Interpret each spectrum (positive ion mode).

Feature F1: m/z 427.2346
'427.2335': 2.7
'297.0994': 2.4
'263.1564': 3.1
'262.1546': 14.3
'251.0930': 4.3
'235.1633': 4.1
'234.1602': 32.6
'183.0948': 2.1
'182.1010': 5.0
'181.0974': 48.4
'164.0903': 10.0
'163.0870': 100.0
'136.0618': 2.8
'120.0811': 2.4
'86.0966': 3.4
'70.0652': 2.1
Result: Ranked ion formulas (unconfirmed): C23H31N4O4+ (score 0.73, explains 86%). If right, neutral C23H30N4O4, [M+H]+. Under C23H31N4O4+: fragment formulas: 262.1546 C14H20N3O2+, 251.0930 C14H11N4O+, 234.1602 C13H20N3O+, 181.0974 C9H13N2O2+, 163.0870 C9H11N2O+. Retention time: 333 s.

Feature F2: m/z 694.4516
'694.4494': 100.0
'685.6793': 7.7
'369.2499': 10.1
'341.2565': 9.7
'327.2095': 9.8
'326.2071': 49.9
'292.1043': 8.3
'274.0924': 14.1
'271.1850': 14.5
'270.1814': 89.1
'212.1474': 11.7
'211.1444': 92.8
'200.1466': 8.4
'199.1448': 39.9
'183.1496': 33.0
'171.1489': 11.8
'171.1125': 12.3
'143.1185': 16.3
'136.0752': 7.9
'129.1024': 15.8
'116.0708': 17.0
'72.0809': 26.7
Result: Fragments with one fitting formula: 171.1489 C9H19N2O+, 171.1125 C8H15N2O2+, 143.1185 C7H15N2O+, 129.1024 C6H13N2O+, 116.0708 C5H10NO2+, 72.0809 C4H10N+. Retention time: 349 s.

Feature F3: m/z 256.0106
'256.0100': 35.4 (C10H10NO3S2+ (precursor))
'237.9993': 14.4 (C10H8NO2S2+ (loss of H2O))
'212.0008': 10.0
'211.0064': 14.2
'210.0043': 100.0 (C9H8NOS2+ (loss of CH2O2))
'194.9804': 6.3
'177.0246': 8.1
'166.9851': 8.1
'128.0724': 6.1
'95.0848': 5.2
Result: [M+H]+ of C10H9NO3S2; a weak lead is 2-[(6-methoxy-1,3-benzothiazol-2-yl)sulfanyl]acetic acid, COc1ccc2nc(SCC(=O)O)sc2c1 or something close to it. Retention time: 350 s.
Ranked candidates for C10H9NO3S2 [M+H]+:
  2-[(6-methoxy-1,3-benzothiazol-2-yl)sulfanyl]acetic acid, COc1ccc2nc(SCC(=O)O)sc2c1: 28%
  2-[(5-methoxy-1,3-benzothiazol-2-yl)sulfanyl]acetic acid, COc1ccc2sc(SCC(=O)O)nc2c1: 10%
  other: 62%

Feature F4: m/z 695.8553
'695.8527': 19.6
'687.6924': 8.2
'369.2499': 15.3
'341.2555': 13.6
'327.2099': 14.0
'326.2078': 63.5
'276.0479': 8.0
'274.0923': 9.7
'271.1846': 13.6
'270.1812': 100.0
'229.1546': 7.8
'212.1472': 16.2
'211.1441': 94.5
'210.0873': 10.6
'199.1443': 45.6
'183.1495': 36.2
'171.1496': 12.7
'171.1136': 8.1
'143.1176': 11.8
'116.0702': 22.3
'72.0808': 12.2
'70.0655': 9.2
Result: Fragments with one fitting formula: 171.1496 C9H19N2O+, 143.1176 C7H15N2O+, 116.0702 C5H10NO2+, 72.0808 C4H10N+, 70.0655 C4H8N+. Retention time: 355 s.

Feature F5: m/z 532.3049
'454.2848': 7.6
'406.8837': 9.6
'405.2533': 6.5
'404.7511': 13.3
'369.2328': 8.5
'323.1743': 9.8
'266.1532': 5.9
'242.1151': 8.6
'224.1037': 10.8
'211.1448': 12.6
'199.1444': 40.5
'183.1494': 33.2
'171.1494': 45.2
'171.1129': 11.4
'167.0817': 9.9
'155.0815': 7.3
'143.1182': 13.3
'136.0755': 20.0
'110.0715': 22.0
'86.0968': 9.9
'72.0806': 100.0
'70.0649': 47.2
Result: Fragments with one fitting formula: 171.1494 C9H19N2O+, 171.1129 C8H15N2O2+, 167.0817 C8H11N2O2+, 155.0815 C7H11N2O2+, 143.1182 C7H15N2O+, 136.0755 C8H10NO+, 110.0715 C5H8N3+, 86.0968 C5H12N+, 72.0806 C4H10N+, 70.0649 C4H8N+. Retention time: 359 s.

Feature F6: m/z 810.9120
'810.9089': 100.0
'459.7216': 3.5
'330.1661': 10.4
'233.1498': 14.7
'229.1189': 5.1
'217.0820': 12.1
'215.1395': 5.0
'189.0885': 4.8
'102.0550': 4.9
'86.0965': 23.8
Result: Fragments with one fitting formula: 102.0550 C4H8NO2+, 86.0965 C5H12N+. Retention time: 377 s.

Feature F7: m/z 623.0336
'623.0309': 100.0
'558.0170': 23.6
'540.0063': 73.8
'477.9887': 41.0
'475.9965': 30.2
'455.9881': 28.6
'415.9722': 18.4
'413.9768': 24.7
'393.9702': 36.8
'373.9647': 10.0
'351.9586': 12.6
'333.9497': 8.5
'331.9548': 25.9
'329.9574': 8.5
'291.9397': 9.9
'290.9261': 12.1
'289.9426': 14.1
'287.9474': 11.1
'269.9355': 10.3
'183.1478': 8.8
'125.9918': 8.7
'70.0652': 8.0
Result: Fragments with one fitting formula: 70.0652 C4H8N+. Retention time: 384 s.

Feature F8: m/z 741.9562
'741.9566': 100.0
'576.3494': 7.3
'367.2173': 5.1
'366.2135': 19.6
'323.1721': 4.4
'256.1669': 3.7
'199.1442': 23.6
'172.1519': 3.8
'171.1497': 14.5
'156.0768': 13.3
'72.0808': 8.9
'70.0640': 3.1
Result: Fragments with one fitting formula: 171.1497 C9H19N2O+, 156.0768 C6H10N3O2+, 72.0808 C4H10N+. Retention time: 397 s.

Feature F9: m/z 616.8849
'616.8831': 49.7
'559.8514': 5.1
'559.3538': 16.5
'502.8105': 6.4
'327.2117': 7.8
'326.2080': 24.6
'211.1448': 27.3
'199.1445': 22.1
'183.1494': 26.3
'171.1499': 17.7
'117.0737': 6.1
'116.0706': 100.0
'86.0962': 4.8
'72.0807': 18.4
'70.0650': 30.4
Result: Fragments with one fitting formula: 116.0706 C5H10NO2+, 72.0807 C4H10N+, 70.0650 C4H8N+. Retention time: 410 s.

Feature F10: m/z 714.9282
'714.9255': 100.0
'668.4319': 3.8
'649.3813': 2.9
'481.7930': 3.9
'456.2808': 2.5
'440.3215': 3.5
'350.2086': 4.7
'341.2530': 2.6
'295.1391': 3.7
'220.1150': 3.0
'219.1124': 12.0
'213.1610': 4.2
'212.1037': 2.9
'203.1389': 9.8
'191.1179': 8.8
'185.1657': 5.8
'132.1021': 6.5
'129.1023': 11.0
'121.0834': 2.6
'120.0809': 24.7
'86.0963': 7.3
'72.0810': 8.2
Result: Fragments with one fitting formula: 132.1021 C6H14NO2+, 129.1023 C6H13N2O+, 120.0809 C8H10N+, 86.0963 C5H12N+, 72.0810 C4H10N+. Retention time: 422 s.

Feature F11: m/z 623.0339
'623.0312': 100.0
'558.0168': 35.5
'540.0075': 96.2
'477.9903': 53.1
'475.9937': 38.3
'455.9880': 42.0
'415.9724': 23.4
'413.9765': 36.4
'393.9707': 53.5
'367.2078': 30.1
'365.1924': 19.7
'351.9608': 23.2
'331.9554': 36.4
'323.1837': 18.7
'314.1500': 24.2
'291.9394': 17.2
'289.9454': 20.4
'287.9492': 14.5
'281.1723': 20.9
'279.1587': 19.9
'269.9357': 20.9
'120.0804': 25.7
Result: Fragments with one fitting formula: 120.0804 C8H10N+. Retention time: 437 s.

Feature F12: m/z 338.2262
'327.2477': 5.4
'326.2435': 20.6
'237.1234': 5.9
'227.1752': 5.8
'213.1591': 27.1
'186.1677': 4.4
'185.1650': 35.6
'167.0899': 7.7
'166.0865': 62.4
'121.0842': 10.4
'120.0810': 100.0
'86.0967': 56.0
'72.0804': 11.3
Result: Fragments with one fitting formula: 120.0810 C8H10N+, 86.0967 C5H12N+, 72.0804 C4H10N+. Retention time: 443 s.

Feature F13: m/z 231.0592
'231.0592': 13.9 (C12H11N2OS+ (precursor))
'145.0474': 10.9
'144.0446': 100.0 (C9H6NO+ (loss of C3H5NS))
'130.0647': 4.0 (C9H8N+)
'116.0491': 5.5 (C8H6N+)
'88.0216': 19.0 (C3H6NS+)
'86.0600': 3.8
Result: Tentatively 3-(4,5-dihydro-1,3-thiazole-2-carbonyl)-1H-indole, O=C(C1=NCCS1)c1c[nH]c2ccccc12 (C12H10N2OS, [M+H]+). Class: Indoles and derivatives. Retention time: 450 s.
Ranked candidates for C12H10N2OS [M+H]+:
  3-(4,5-dihydro-1,3-thiazole-2-carbonyl)-1H-indole, O=C(C1=NCCS1)c1c[nH]c2ccccc12: 56%
  other: 44%

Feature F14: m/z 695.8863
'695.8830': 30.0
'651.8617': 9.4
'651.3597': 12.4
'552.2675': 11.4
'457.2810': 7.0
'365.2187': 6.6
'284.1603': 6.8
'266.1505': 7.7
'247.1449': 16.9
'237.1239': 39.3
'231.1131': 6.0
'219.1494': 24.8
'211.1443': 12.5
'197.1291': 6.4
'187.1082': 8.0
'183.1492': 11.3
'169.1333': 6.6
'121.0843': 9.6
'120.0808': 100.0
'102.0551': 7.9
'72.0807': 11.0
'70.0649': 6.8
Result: Fragments with one fitting formula: 169.1333 C9H17N2O+, 120.0808 C8H10N+, 102.0551 C4H8NO2+, 72.0807 C4H10N+, 70.0649 C4H8N+. Retention time: 451 s.

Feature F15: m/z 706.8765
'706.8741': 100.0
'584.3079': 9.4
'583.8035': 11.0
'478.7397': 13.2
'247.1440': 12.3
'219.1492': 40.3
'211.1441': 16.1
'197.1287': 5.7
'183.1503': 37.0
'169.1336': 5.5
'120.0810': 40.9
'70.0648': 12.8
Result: Fragments with one fitting formula: 169.1336 C9H17N2O+, 120.0810 C8H10N+, 70.0648 C4H8N+. Retention time: 452 s.

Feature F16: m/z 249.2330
'249.2332': 100.0 (C16H29N2+ (precursor))
'164.1284': 1.8
'163.1230': 3.5 (C10H15N2+ (loss of C6H14))
'151.1191': 3.2
'150.1150': 15.1 (C9H14N2+•)
'149.1079': 3.5 (C9H13N2+)
'137.1075': 3.1 (C8H13N2+)
'109.0759': 4.1 (C6H9N2+)
'105.0695': 1.6 (C8H9+)
'93.0697': 2.6 (C7H9+)
'91.0544': 1.9 (C7H7+)
'81.0693': 1.8 (C6H9+)
Result: Ion C16H29N2+, likely [M+H]+ of C16H28N2; structure open. Retention time: 533 s.
Ranked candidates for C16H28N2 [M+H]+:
  6-methyl-2-octyl-4,5,6,7-tetrahydro-1H-benzimidazole, CCCCCCCCc1nc2c([nH]1)CC(C)CC2: 6%
  4-methyl-2-octyl-4,5,6,7-tetrahydro-1H-benzimidazole, CCCCCCCCc1nc2c([nH]1)CCCC2C: 5%
  other: 89%

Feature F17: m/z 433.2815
'433.2807': 28.7 (C23H37N4O4+ (precursor))
'415.2708': 5.2 (C23H35N4O3+ (loss of H2O))
'147.0770': 2.8
'138.0484': 6.4
'137.0458': 100.0 (C5H5N4O+)
'134.0679': 2.8
'133.0648': 14.0 (C9H9O+)
'74.0602': 2.4
Result: Tentative composition C23H37N4O4+. Retention time: 590 s.

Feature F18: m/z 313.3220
'313.3211': 100.0 (C19H41N2O+ (precursor))
'173.1724': 5.4
'172.1697': 20.4 (C10H22NO+)
'142.1590': 24.5 (C9H20N+)
Result: Ion C19H41N2O+, likely [M+H]+ of C19H40N2O; structure open. A better scan would help confirm this. Retention time: 621 s.
Ranked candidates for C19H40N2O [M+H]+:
  CCCCCCCCNCCC(=O)NCCCCCCCC (in silico): 14%
  other: 86%

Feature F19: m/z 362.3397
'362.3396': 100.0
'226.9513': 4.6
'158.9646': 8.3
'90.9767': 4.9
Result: Ion formula C22H45NNaO+; adduct and structure open. Another ion of the same compound would help confirm this. Retention time: 1101 s.

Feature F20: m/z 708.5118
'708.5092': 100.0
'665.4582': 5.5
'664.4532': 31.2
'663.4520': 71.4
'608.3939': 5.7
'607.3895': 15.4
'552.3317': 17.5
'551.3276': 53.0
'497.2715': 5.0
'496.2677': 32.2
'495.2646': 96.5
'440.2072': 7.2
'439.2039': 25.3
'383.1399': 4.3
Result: Neutral losses: C2H7N to 663.4520. Ranked ion formulas (unconfirmed): C44H71NO4P+ (score 0.10, explains 63%). Retention time: 1177 s.

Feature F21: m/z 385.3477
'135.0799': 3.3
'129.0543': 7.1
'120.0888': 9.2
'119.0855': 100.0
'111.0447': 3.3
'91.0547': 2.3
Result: Fragments with one fitting formula: 119.0855 C9H11+. Ranked ion formulas (unconfirmed): C27H45O+ (score 0.65, explains 55%). Retention time: 1201 s.

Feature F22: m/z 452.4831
'452.4821': 100.0 (C30H62NO+ (precursor))
'256.2642': 8.3 (C16H34NO+)
'228.2323': 12.1 (C14H30NO+)
'200.2003': 10.5 (C12H26NO+)
'88.0753': 4.0 (C4H10NO+)
Result: [M+H]+ of C30H61NO; a weak lead is N-hexadecyltetradecanamide, CCCCCCCCCCCCCCCCNC(=O)CCCCCCCCCCCCC or something close to it. Class: Fatty Acyls. Retention time: 1211 s.
Ranked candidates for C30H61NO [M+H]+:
  N-hexadecyltetradecanamide, CCCCCCCCCCCCCCCCNC(=O)CCCCCCCCCCCCC: 36%
  N-octadecyldodecanamide, CCCCCCCCCCCCCCCCCCNC(=O)CCCCCCCCCCC: 26%
  N-tetradecylhexadecanamide, CCCCCCCCCCCCCCCC(=O)NCCCCCCCCCCCCCC: 20%
  other: 18%

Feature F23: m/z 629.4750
'629.4741': 100.0 (C37H66NaO6+ (precursor))
'373.2340': 7.7 (C21H34NaO4+)
'318.2126': 4.4
'317.2089': 36.2 (C18H30NaO3+)
'313.2733': 6.0 (C19H37O3+)
Result: Tentative composition C37H66NaO6+. Retention time: 1216 s.

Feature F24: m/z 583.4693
'583.4686': 100.0 (C36H64NaO4+ (precursor))
'327.2283': 18.5
'305.2457': 12.2 (C18H34NaO2+)
'302.2161': 16.5
'301.2133': 100.0 (C18H30NaO2+)
'264.2683': 6.1
Result: Tentative composition C36H64NaO4+. Retention time: 1297 s.

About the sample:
Organism: Burkholderia cenocepacia
Acquired on: impact II
Method: positive mode, impact II
Strain: K56-2
Genotype: wild type
Medium: synthetic CF sputum medium (SCFM2)
Dataset: 04142022 B.cenocepacia pigment specific metabolism
